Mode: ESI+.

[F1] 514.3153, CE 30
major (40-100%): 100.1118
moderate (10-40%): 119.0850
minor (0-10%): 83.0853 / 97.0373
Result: Best ion formula, uncertain: C30H44NO6+. (p = 0.81). RT = 1.1 min.
Peak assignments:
  119.0850 C9H11+
  100.1118 C6H14N+
  83.0853 C6H11+

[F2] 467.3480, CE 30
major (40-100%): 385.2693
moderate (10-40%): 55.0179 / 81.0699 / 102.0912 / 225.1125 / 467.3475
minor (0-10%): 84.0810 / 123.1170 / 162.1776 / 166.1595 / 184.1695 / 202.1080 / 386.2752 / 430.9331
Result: Best ion formula, uncertain: C26H47N2O5+. This ion alone may not settle the call. (p = 0.62). RT = 1.1 min.
Peak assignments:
  467.3475 precursor
  385.2693 C20H37N2O5+ (C6H10 lost)
  225.1125 C12H17O4+
  184.1695 C11H22NO+
  166.1595 C11H20N+
  123.1170 C9H15+
  102.0912 C5H12NO+
  84.0810 C5H10N+
  81.0699 C6H9+
  55.0179 C3H3O+

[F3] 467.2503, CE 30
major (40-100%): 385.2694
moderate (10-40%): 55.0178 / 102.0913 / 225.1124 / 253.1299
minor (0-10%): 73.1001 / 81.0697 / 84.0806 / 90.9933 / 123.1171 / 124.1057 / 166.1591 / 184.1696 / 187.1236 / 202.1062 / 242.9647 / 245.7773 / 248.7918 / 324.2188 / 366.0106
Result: Low-mass fragments fit 166.1591 C11H20N+, 102.0913 C5H12NO+, 84.0806 C5H10N+, 81.0697 C6H9+, 55.0178 C3H3O+. RT = 1.1 min

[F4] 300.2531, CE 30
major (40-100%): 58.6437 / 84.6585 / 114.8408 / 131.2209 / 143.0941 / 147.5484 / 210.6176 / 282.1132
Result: Best ion formula, uncertain: C17H34NO3+. Some main peaks are unassigned, so the spectrum may be mixed. RT = 1.1 min

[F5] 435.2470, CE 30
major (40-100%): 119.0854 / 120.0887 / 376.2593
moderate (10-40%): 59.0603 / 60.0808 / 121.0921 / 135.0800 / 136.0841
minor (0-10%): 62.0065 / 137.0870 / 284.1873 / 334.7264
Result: Low-mass fragments fit 135.0800 C9H11O+, 119.0854 C9H11+, 60.0808 C3H10N+, 59.0603 C2H7N2+. The spectrum may be mixed. RT = 1.1 min

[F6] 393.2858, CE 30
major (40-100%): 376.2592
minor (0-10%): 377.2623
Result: Best ion formula, uncertain: C21H37N4O3+. (p = 0.68). RT = 1.1 min.
Peak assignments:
  376.2592 C21H34N3O3+ (NH3 lost)
Ranked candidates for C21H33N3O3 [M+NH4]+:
  CC(C)(C)C(=O)Nc1cc(NC(=O)C(C)(C)C)cc(NC(=O)C(C)(C)C)c1, p=0.21
  something else, p=0.79

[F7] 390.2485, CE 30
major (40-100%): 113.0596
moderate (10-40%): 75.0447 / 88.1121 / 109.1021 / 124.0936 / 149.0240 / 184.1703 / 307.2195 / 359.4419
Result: Best ion formula, uncertain: C19H36NO7+. A better scan would help confirm this. (p = 0.87) The spectrum may be mixed. RT = 1.1 min.
Peak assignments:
  149.0240 C8H5O3+
  113.0596 C6H9O2+
  88.1121 C5H14N+
  75.0447 C3H7O2+

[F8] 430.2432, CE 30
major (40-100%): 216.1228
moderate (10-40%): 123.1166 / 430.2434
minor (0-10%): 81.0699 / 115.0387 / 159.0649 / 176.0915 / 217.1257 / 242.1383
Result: [M+H]+ of C21H35NO8, probably COC(=O)CCC(=O)OCCN1C(C)(C)CC(OC(=O)CCC(=O)OC)CC1(C)C. Class: Carboxylic acids and derivatives. (p = 0.78). RT = 1.1 min.
Peak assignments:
  430.2434 precursor
  242.1383 C12H20NO4+
  216.1228 C10H18NO4+
  176.0915 C7H14NO4+
  159.0649 C7H11O4+ (piece *CCOC(=O)CCC(=O)OC)
  123.1166 C9H15+
  115.0387 C5H7O3+ (piece *C(=O)CCC(=O)OC)
Ranked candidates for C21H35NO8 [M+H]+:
  COC(=O)CCC(=O)OCCN1C(C)(C)CC(OC(=O)CCC(=O)OC)CC1(C)C, p=0.78
  something else, p=0.22

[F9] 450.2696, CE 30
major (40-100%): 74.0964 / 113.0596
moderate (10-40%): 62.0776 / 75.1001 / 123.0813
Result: Low-mass fragments fit 113.0596 C6H9O2+, 74.0964 C4H12N+. Ranked ion formulas (unconfirmed): C21H40NO9+ (score 0.28, explains 58%). RT = 1.1 min

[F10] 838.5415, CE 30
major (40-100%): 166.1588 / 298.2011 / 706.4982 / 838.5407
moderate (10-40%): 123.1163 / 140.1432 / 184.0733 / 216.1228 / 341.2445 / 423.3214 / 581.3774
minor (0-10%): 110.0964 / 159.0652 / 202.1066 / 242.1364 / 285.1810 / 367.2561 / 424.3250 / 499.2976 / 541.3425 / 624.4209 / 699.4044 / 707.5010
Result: Precursor loses C5H8O4 to 706.4982. Low-mass fragments fit 166.1588 C11H20N+, 140.1432 C9H18N+, 123.1163 C9H15+. RT = 1.1 min

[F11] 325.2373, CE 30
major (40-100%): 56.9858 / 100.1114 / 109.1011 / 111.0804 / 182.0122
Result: Ion formula C19H33O4+; adduct and structure open. A better scan would help confirm this. The spectrum may be mixed. RT = 1.1 min

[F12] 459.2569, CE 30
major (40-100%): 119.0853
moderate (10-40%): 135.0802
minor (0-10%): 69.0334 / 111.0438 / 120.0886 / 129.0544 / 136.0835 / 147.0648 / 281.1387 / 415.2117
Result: Low-mass fragments fit 135.0802 C9H11O+, 119.0853 C9H11+. RT = 1.1 min

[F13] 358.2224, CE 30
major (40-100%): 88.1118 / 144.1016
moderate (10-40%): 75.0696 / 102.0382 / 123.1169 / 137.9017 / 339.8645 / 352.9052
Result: Best ion formula, uncertain: C18H32NO6+. Class: Fatty Acyls. A better scan would help confirm this. (p = 0.87) The spectrum may be mixed. RT = 1.1 min.
Peak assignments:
  144.1016 C7H14NO2+
  123.1169 C9H15+
  88.1118 C5H14N+

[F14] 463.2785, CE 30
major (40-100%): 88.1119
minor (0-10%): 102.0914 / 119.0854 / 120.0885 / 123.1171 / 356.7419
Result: Low-mass fragments fit 119.0854 C9H11+, 88.1119 C5H14N+. RT = 1.1 min

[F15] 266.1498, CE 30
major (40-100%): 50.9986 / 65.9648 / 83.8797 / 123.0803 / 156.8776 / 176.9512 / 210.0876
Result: Best ion formula, uncertain: C13H20N3O3+. A better scan would help confirm this. Some main peaks are unassigned, so the spectrum may be mixed. The spectrum may be mixed. RT = 1.1 min

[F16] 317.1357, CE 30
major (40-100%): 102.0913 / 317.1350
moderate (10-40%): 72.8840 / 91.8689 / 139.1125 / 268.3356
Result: Best ion formula, uncertain: C16H22NaO5+. This ion alone may not settle the call. Some main peaks are unassigned, so the spectrum may be mixed. RT = 1.1 min

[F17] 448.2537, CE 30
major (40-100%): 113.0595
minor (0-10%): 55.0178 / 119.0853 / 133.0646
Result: Best ion formula, uncertain: C21H38NO9+. This ion alone may not settle the call. (p = 0.82). RT = 1.1 min.
Peak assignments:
  133.0646 C9H9O+
  119.0853 C9H11+
  113.0595 C6H9O2+
  55.0178 C3H3O+

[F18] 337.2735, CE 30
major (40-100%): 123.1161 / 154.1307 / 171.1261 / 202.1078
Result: Best ion formula, uncertain: C21H37O3+. Some main peaks are unassigned, so the spectrum may be mixed. RT = 1.1 min

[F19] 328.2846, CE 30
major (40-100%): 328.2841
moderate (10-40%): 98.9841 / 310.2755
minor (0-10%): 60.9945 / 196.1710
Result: Ion formula C19H38NO3+; adduct and structure open. A better scan would help confirm this. RT = 1.1 min

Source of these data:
Species: Caenorhabditis elegans
Instrument: Thermo Orbitrap ID-X Tribrid
Study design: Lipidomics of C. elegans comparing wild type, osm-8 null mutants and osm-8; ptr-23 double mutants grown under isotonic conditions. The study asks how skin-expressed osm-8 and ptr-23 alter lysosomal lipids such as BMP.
Method: positive mode lipidomics, C18
Material: whole worms (day 1 adults)
Time: day 1 adult
Genotype: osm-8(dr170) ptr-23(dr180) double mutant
Medium: NGM plates with OP50, 51 mM NaCl
Project: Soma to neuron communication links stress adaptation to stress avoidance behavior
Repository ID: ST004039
